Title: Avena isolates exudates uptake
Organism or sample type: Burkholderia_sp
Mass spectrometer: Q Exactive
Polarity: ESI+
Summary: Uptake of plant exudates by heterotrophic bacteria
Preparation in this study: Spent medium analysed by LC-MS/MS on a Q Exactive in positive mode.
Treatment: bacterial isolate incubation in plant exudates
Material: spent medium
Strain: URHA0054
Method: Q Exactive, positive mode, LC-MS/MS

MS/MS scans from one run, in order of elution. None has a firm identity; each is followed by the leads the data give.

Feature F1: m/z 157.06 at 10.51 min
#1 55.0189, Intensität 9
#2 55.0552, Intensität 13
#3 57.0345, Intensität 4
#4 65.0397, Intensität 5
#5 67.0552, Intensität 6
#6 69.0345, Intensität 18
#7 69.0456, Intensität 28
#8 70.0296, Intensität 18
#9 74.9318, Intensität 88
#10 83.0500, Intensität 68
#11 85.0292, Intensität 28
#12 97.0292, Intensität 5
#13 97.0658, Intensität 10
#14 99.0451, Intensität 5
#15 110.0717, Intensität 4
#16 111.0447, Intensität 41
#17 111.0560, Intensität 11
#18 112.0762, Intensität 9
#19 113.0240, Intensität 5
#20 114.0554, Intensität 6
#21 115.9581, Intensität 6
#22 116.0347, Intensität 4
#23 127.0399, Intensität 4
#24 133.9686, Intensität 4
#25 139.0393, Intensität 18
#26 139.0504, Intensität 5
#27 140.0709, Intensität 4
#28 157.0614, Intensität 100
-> Small ions: 139.0504 C6H7N2O2+, 114.0554 C5H8NO2+, 113.0240 C5H5O3+, 111.0560 C5H7N2O+, 111.0447 C6H7O2+, 99.0451 C5H7O2+, 97.0292 C5H5O2+, 85.0292 C4H5O2+, 83.0500 C5H7O+, 70.0296 C3H4NO+, 69.0456 C3H5N2+, 69.0345 C4H5O+, 55.0552 C4H7+, 55.0189 C3H3O+.

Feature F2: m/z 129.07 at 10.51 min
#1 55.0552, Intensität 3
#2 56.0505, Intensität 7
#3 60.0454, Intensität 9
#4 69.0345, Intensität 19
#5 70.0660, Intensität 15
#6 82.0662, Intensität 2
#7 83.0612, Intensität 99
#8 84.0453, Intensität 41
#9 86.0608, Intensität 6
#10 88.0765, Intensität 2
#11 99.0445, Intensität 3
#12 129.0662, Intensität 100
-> Unknown.

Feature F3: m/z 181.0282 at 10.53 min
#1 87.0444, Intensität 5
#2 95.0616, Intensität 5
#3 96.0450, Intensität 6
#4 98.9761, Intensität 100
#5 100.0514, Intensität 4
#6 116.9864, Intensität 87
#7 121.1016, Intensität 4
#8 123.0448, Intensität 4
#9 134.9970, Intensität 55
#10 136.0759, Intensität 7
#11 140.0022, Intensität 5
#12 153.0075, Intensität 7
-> Probably not a sample metabolite as such: calcium adduct ion, CaC6H9N2O2+.

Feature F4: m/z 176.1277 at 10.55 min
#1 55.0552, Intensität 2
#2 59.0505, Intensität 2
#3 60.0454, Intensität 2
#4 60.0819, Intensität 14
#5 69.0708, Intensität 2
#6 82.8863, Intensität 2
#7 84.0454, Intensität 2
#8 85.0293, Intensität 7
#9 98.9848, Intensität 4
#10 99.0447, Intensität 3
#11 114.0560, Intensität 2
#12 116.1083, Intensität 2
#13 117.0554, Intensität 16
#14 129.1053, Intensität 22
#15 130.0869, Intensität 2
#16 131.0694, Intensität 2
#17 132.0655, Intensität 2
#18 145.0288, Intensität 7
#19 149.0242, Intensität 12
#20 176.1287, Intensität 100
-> Small ions: 132.0655 C5H10NO3+, 117.0554 C5H9O3+, 116.1083 C6H14NO+, 69.0708 C5H9+, 60.0819 C3H10N+, 60.0454 C2H6NO+, 55.0552 C4H7+.

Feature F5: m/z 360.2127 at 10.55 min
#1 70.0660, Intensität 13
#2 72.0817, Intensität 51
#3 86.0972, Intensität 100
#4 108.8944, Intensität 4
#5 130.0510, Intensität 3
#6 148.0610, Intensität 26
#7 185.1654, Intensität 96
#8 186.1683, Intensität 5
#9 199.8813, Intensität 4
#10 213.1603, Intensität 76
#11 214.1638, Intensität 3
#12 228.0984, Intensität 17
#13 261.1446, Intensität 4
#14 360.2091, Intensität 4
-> Small ions: 86.0972 C5H12N+, 72.0817 C4H10N+, 70.0660 C4H8N+. Commonly read as 86.0972 (leucine or isoleucine immonium), though other structures fit.

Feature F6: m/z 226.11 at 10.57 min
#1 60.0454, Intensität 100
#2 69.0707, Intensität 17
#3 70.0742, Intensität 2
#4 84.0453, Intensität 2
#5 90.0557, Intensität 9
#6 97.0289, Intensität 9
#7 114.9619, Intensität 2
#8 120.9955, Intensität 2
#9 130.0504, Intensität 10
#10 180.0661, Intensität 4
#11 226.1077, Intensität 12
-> Small ions: 90.0557 C3H8NO2+, 69.0707 C5H9+, 60.0454 C2H6NO+.

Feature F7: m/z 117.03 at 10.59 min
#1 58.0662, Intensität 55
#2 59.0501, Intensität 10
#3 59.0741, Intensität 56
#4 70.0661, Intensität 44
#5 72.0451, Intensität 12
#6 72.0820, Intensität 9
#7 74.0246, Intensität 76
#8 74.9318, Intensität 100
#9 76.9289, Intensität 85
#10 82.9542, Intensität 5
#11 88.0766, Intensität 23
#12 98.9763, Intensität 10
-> Small ions: 74.0246 C2H4NO2+.

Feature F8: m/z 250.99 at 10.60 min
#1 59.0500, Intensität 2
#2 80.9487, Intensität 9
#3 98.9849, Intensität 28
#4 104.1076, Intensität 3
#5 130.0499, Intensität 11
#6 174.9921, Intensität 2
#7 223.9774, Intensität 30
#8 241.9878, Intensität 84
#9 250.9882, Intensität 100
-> Reads as inorganic or metal-containing ion.

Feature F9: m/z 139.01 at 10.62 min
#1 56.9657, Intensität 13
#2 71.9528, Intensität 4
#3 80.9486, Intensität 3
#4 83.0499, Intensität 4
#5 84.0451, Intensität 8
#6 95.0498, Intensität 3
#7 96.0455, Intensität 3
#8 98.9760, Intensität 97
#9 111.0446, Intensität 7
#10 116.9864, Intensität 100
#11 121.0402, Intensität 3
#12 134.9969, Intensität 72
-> Reads as inorganic or metal-containing ion.

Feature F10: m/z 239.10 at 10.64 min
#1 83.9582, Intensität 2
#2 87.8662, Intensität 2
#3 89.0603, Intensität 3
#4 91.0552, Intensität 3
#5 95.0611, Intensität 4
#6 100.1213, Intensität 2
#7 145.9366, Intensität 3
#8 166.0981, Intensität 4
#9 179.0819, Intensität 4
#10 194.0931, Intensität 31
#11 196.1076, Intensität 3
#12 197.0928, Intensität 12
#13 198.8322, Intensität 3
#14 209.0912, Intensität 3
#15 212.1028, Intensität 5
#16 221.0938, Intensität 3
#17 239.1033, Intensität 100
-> Small ions: 95.0611 C5H7N2+, 89.0603 C4H9O2+.

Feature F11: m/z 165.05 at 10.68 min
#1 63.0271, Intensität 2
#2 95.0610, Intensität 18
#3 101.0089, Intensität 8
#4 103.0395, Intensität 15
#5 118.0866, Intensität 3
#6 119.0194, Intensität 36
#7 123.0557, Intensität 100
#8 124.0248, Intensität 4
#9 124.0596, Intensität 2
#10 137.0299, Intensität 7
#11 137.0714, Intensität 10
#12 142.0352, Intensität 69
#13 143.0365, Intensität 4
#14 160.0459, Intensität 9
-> Probably not a sample metabolite as such: magnesium adduct ion, MgC6H9N2O2+. A better scan would help confirm this.

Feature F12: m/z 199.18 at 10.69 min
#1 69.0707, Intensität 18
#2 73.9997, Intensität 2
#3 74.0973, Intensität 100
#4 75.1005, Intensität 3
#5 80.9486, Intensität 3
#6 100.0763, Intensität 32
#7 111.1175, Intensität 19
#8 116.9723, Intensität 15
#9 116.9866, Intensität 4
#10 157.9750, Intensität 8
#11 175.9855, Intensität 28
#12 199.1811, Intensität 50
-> Small ions: 111.1175 C8H15+, 100.0763 C5H10NO+, 74.0973 C4H12N+, 69.0707 C5H9+.

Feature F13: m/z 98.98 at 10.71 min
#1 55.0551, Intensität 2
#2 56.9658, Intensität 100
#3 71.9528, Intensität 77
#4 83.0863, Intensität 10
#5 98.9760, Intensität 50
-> Reads as inorganic or metal-containing ion.

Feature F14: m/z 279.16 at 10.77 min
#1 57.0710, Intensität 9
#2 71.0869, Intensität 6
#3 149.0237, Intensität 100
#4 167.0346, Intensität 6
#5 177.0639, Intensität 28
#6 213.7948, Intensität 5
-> Small ions: 57.0710 C4H9+.

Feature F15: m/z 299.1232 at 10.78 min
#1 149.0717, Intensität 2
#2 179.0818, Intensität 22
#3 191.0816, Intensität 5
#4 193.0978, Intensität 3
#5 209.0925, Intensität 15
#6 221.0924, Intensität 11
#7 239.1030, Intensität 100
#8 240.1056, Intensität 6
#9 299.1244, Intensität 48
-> Unassigned.
